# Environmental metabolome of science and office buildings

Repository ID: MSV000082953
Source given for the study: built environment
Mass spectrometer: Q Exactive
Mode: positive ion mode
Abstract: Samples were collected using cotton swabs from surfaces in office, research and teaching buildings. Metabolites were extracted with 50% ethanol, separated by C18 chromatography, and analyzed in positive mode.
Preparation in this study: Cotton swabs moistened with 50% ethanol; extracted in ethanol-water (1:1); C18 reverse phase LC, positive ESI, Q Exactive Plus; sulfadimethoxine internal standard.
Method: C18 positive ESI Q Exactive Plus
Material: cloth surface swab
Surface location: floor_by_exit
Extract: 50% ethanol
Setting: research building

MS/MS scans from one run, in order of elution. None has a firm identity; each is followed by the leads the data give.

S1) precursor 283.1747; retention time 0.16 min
large: 133.0860 [C6H13O3+ (loss of C6H14O4)] / 95.0854 [C7H11+ (loss of C5H16O7)] / 89.0596 [C4H9O2+ (loss of C8H18O5)] / 69.0698 [C5H9+]
medium: 188.9243 / 99.0440 [C5H7O2+ (loss of C7H20O5)] / 97.1012 [C7H13+ (loss of C5H14O7)] / 83.0853 [C6H11+] / 71.0492 [C4H7O+] / 57.0701 [C4H9+]
ID: Tentatively Hexaethylene glycol, OCCOCCOCCOCCOCCOCCO (C12H26O7, [M+H]+).
Candidates for C12H26O7 [M+H]+, with the chance of each: 0.58 Hexaethylene glycol, OCCOCCOCCOCCOCCOCCO; 0.05 COC(COCCOCCOCC(OC)OC)OC; 0.37 none of these

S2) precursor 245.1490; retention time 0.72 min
large: 100.0756 [C5H10NO+ (loss of C6H11NO3)]
medium: 228.1228 [C11H18NO4+ (loss of NH3)] / 217.0744 / 200.1282 [C10H18NO3+ (loss of CH3NO)] / 199.0640 / 128.0704 [C6H10NO2+ (loss of C5H11NO2)] / 125.0597 [C7H9O2+ (loss of C4H12N2O2)] / 114.0912 [C6H12NO+ (loss of C5H9NO3)] / 111.0440 [C6H7O2+ (loss of C5H14N2O2)] / 99.0440 [C5H7O2+ (loss of C6H14N2O2)]
ID: Likely formula C11H20N2O4 ([M+H]+, ion C11H21N2O4+). A better scan would help confirm this.

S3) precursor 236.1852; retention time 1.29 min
large: 212.9640 / 144.1017 / 91.0541 [C7H7+ (loss of C4H19NO4)]
medium: 219.1015 / 184.9691 / 172.9423 / 109.0646 [C7H9O+ (loss of C4H17NO3)] / 101.0595 [C5H9O2+ (loss of C6H17NO2)] / 95.0488 [C6H7O+ (loss of C5H19NO3)] / 87.0440 [C4H7O2+ (loss of C7H19NO2)]
ID: Best ion formula, uncertain: C11H26NO4+.

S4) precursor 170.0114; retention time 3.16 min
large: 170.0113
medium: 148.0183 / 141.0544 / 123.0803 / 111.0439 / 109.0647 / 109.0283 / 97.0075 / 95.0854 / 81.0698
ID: By mass alone: 109.0283 C6H5O2+.

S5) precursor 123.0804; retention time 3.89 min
large: 123.0803 [precursor]
medium: 95.0854 [C7H11+ (loss of CO)] / 95.0491 [C6H7O+ (loss of C2H4)] / 81.0698 [C6H9+ (loss of C2H2O)] / 79.0178 [C5H3O+ (loss of C3H8)] / 67.0543 [C5H7+ (loss of C3H4O)]
small: 96.0443 / 88.0231 / 79.0542 [C6H7+ (loss of C2H4O)] / 56.9650
ID: Likely formula C8H10O ([M+H]+, ion C8H11O+).

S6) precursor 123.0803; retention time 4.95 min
large: 123.0803 [precursor]
medium: 95.0854 [C7H11+ (loss of CO)] / 95.0490 [C6H7O+ (loss of C2H4)] / 88.0230 / 81.0698 [C6H9+ (loss of C2H2O)] / 79.0178 [C5H3O+ (loss of C3H8)] / 67.0543 [C5H7+ (loss of C3H4O)]
small: 96.0442 / 70.0124 / 56.9650
ID: Likely formula C8H10O ([M+H]+, ion C8H11O+).

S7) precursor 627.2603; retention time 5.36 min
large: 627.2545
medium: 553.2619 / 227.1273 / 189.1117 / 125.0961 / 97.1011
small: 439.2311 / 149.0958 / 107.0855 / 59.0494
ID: By mass alone: 149.0958 C10H13O+, 125.0961 C8H13O+, 107.0855 C8H11+, 97.1011 C7H13+, 59.0494 C3H7O+.

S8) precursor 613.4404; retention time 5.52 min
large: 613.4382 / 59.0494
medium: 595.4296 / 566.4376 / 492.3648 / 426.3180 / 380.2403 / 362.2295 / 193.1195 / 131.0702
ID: Losses from the precursor: H2O to 595.4296. By mass alone: 131.0702 C6H11O3+, 59.0494 C3H7O+.

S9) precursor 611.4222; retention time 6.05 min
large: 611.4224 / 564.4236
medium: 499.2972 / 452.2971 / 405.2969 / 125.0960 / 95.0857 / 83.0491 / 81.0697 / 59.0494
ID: By mass alone: 125.0960 C8H13O+, 95.0857 C7H11+, 83.0491 C5H7O+, 81.0697 C6H9+, 59.0494 C3H7O+.

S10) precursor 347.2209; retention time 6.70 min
large: 149.0231 [C8H5O3+ (loss of C13H26O)] / 105.0334 [C7H5O+] / 97.1011 [C7H13+] / 85.1011 [C6H13+] / 69.0699 [C5H9+] / 55.0545 [C4H7+]
medium: 165.0805 / 164.0784 / 163.0751 [C10H11O2+ (loss of C11H20O2)] / 106.0367
ID: Likely formula C21H30O4 ([M+H]+, ion C21H31O4+). Class: Benzene and substituted derivatives.

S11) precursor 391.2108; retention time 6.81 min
large: 149.0232 [C8H5O3+] / 127.0752 [C7H11O2+] / 99.0804 [C6H11O+] / 97.0648 [C6H9O+] / 57.0701 [C4H9+]
medium: 275.0914 [C15H15O5+ (loss of C7H16O)] / 167.0337 [C8H7O4+] / 150.0267 / 81.0698 [C6H9+] / 71.0855 [C5H11+]
ID: Likely formula C22H30O6 ([M+H]+, ion C22H31O6+).

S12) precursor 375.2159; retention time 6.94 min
large: 149.0232 [C8H5O3+] / 111.0803 [C7H11O+] / 57.0701 [C4H9+]
medium: 99.1167 [C7H15+] / 69.0699 [C5H9+]
small: 283.2625 / 150.0266 / 93.0698 [C7H9+] / 83.0855 [C6H11+] / 55.0545
ID: Likely formula C22H30O5 ([M+H]+, ion C22H31O5+). Class: Benzene and substituted derivatives.

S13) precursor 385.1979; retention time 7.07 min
large: 385.1985 [precursor]
medium: 287.1246 [C15H20NaO4+ (loss of C6H10O)]
small: 287.0898 / 273.1095 [C14H18NaO4+ (loss of C7H12O)] / 171.0051 / 139.0729 [C6H12NaO2+] / 109.1011 [C8H13+] / 99.0805 [C6H11O+] / 95.0854 [C7H11+] / 71.0855 [C5H11+]
ID: Likely formula C21H30O5 ([M+Na]+, ion C21H30NaO5+).

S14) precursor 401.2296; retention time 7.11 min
large: 401.2294 [precursor]
medium: 287.1251 [C15H20NaO4+ (loss of C7H14O)]
small: 311.2944 / 303.1200 [C15H20NaO5+ (loss of C7H14)] / 288.1283 / 189.0157 [C8H6NaO4+] / 171.0050 / 163.0751 [C10H11O2+] / 155.1045 [C7H16NaO2+] / 105.0334 [C7H5O+]
ID: Best ion formula, uncertain: C22H34NaO5+.

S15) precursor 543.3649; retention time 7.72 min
large: 439.3564 [C30H47O2+ (loss of C3H4O4)] / 283.2415 [C21H31+] / 231.1741 [C16H23O+] / 191.1792 [C14H23+] / 189.1636 [C14H21+] / 187.1479 [C14H19+] / 127.0752 [C7H11O2+] / 121.1010 [C9H13+] / 109.1011 [C8H13+] / 95.0854 [C7H11+]
ID: Best ion formula, uncertain: C33H51O6+. This ion alone may not settle the call.

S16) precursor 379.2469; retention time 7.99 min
large: 165.0180 [C8H5O4+] / 89.0596 / 57.0701 [C4H9+]
medium: 166.0211 / 151.0964 [C6H15O4+] / 133.0858 / 95.0855 [C7H11+] / 85.1011 [C6H13+] / 71.0855 [C5H11+]
small: 69.0700 [C5H9+]
ID: Likely formula C22H34O5 ([M+H]+, ion C22H35O5+).

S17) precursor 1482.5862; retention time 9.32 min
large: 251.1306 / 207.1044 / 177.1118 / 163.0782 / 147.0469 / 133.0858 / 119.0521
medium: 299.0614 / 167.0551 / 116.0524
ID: By mass alone: 133.0858 C6H13O3+.

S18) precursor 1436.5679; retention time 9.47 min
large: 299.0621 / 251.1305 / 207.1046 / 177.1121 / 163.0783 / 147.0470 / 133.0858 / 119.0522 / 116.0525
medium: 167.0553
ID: By mass alone: 133.0858 C6H13O3+.

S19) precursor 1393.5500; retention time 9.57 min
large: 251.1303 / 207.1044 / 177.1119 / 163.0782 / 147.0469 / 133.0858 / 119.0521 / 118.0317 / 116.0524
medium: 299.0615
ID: By mass alone: 133.0858 C6H13O3+.

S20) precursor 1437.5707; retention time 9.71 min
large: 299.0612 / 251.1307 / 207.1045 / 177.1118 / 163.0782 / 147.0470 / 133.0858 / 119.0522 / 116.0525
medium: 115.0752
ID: By mass alone: 133.0858 C6H13O3+, 115.0752 C6H11O2+.

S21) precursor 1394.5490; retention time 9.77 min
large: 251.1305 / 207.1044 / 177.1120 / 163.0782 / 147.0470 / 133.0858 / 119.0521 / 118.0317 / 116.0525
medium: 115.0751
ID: By mass alone: 133.0858 C6H13O3+, 115.0751 C6H11O2+.

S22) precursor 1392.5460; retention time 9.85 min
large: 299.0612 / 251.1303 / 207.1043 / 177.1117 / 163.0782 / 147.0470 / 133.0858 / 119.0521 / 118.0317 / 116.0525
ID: By mass alone: 133.0858 C6H13O3+.

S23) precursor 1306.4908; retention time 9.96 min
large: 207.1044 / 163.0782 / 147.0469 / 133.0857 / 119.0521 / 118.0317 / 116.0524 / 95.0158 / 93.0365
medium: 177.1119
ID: By mass alone: 133.0857 C6H13O3+.

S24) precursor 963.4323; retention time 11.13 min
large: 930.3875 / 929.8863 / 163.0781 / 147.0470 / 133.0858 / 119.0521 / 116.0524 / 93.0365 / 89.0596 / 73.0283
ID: By mass alone: 133.0858 C6H13O3+, 89.0596 C4H9O2+, 73.0283 C3H5O2+.

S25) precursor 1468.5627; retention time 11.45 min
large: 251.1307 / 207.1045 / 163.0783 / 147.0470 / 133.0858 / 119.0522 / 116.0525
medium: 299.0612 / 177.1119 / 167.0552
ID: By mass alone: 133.0858 C6H13O3+.

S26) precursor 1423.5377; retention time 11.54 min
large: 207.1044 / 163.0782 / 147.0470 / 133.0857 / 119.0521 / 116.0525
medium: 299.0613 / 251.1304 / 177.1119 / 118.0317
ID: By mass alone: 133.0857 C6H13O3+.

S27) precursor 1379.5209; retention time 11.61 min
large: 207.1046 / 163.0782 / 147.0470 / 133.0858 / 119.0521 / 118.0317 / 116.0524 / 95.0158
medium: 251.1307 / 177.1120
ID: By mass alone: 133.0858 C6H13O3+.
